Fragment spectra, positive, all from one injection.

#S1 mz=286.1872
# Minor (up to 15%)
89.0586 [C4H9O2+] 129.0331 145.0855 [C7H13O3+] 157.0718 189.0069 239.1488 [C10H23O6+ (CH5NO lost)] 239.2202 240.1515 242.0604 250.9525 269.1990 269.2224 270.1705
# Moderate (15 to 50%)
90.0631
# Major (over 50%)
269.1622 [C11H25O7+ (NH3 lost)]
Result: Likely formula C11H24O7 ([M+NH4]+, ion C11H28NO7+). This scan alone may not settle the call. Elutes at 1.5 min.
Ranked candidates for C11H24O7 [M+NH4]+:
12% 2-[2-[2,3-bis(2-hydroxyethoxy)propoxy]ethoxy]ethanol, OCCOCCOCC(COCCO)OCCO
12% 1,3-bis[2-(2-hydroxyethoxy)ethoxy]propan-2-ol, OCCOCCOCC(O)COCCOCCO
6% OCCOCC(CO)(COCCO)COCCO
6% COCC(CO)(CO)COCC(CO)(CO)CO
64% something else

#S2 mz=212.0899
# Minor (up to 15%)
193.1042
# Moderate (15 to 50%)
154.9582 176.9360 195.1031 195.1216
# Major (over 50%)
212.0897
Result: Ion formula probably C8H15NNaO4+. This ion alone may not settle the call. Elutes at 2.0 min.

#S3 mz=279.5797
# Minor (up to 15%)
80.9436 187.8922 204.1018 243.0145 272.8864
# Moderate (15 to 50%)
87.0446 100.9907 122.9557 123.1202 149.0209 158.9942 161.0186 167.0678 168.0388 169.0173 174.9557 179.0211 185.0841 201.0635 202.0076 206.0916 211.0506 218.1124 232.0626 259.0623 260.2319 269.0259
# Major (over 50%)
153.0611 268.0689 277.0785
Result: Unknown. Elutes at 2.2 min.

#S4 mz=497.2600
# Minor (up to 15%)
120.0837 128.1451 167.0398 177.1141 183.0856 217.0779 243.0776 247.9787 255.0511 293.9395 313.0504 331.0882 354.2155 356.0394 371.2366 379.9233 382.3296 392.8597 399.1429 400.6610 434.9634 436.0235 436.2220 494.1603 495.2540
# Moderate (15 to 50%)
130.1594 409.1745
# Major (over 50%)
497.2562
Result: By mass alone: 130.1594 C8H20N+, 128.1451 C8H18N+. Elutes at 2.4 min.

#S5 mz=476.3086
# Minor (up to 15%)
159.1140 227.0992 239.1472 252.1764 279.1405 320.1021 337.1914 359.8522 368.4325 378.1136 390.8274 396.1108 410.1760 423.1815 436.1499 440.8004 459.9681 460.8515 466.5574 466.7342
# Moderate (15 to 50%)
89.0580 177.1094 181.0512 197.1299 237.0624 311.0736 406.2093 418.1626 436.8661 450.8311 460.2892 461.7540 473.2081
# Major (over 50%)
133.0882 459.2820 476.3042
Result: Ion formula probably C20H46NO11+. Elutes at 2.8 min.

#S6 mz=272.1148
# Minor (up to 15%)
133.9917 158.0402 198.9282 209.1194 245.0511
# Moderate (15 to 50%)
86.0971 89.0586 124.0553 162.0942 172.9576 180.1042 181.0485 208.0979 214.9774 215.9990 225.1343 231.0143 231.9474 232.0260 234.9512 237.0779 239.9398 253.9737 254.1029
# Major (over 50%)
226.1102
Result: Precursor loses H2O to 254.1029, H2O + NH3 to 237.0779, CH2O2 to 226.1102, CH2O2 + H2O to 208.0979. By mass alone: 89.0586 C4H9O2+, 86.0971 C5H12N+. Elutes at 2.9 min.

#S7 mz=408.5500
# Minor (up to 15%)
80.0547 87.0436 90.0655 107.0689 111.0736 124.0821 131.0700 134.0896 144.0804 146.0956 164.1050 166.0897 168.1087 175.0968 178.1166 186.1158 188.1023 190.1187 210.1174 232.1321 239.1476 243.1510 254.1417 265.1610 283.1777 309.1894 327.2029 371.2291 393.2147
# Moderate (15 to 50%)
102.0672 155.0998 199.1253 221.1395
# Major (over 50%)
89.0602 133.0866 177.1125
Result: By mass alone: 89.0602 C4H9O2+, 87.0436 C4H7O2+. Elutes at 3.6 min.

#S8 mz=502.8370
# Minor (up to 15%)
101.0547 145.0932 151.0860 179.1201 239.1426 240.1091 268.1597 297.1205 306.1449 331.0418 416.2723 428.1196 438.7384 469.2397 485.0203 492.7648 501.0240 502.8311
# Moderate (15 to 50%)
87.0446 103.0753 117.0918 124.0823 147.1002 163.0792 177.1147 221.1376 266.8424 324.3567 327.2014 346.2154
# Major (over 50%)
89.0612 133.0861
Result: By mass alone: 89.0612 C4H9O2+, 87.0446 C4H7O2+. Elutes at 4.3 min.

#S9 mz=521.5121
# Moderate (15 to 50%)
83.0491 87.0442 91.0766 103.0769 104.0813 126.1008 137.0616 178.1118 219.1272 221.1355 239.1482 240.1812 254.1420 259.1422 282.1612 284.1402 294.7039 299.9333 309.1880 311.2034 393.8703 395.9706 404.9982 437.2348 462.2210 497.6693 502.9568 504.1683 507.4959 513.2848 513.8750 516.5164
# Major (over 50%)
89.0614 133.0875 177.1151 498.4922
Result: By mass alone: 104.0813 C3H10N3O+, 91.0766 C4H11O2+, 89.0614 C4H9O2+, 87.0442 C4H7O2+. Elutes at 4.3 min.

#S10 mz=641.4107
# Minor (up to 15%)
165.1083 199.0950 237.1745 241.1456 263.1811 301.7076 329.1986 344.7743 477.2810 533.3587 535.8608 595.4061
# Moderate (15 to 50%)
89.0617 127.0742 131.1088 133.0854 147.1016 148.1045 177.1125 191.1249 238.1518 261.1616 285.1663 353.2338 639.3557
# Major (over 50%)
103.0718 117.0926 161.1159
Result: Precursor loses CH2O2 to 595.4061. By mass alone: 89.0617 C4H9O2+. Elutes at 5.2 min.

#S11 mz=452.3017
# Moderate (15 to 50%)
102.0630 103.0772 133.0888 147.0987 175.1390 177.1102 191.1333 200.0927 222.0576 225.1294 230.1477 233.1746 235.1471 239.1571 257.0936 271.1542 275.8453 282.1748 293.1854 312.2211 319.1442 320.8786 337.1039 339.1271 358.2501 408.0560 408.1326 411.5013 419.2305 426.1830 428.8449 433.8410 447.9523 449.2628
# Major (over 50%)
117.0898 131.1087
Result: Ion formula probably C25H42NO6+. Some main peaks are unassigned, so the spectrum may be mixed. Elutes at 5.4 min.

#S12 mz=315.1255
# Minor (up to 15%)
105.0395 116.0506 149.8931 177.0317 208.0648 243.8868 262.8352 295.9070
# Moderate (15 to 50%)
150.0634
# Major (over 50%)
149.0607 [C9H9O2+ (piece *CCOC(=O)c1ccccc1)]
Result: [M+H]+ of C18H18O5, probably Diethylene glycol dibenzoate, O=C(OCCOCCOC(=O)c1ccccc1)c1ccccc1. Elutes at 5.4 min.
Ranked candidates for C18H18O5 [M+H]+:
87% Diethylene glycol dibenzoate, O=C(OCCOCCOC(=O)c1ccccc1)c1ccccc1
13% something else

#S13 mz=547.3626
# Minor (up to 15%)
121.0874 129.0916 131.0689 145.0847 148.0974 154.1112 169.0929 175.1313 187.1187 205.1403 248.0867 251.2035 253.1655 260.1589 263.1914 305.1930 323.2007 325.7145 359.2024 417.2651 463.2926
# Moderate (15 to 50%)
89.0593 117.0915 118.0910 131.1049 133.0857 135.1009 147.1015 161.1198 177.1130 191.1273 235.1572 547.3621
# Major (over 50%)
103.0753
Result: By mass alone: 135.1009 C6H15O3+, 89.0593 C4H9O2+. Elutes at 5.5 min.

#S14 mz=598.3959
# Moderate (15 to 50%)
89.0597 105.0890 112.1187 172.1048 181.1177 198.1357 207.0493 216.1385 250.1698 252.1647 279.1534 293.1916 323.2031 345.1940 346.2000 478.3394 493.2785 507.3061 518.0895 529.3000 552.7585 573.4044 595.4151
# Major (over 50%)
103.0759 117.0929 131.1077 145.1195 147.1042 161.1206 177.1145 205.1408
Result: By mass alone: 117.0929 C6H13O2+, 89.0597 C4H9O2+. Elutes at 5.7 min.

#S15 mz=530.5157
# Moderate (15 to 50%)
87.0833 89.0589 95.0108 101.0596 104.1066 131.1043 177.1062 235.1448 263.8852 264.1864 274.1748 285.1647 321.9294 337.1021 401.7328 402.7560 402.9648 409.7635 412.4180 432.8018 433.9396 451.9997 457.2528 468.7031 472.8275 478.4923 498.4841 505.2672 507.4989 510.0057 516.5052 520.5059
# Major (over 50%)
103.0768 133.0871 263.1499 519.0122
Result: By mass alone: 104.1066 C5H14NO+, 89.0589 C4H9O2+. Elutes at 5.9 min.

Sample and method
Sample origin: Homo sapiens
Acquired on: maXis
Clinical group: healthy
Method: C18 reverse phase, ESI positive, maXis
Extract: ethanol-water 1:1
Material: facial skin swab
Dataset: Shiseido skin samples
MassIVE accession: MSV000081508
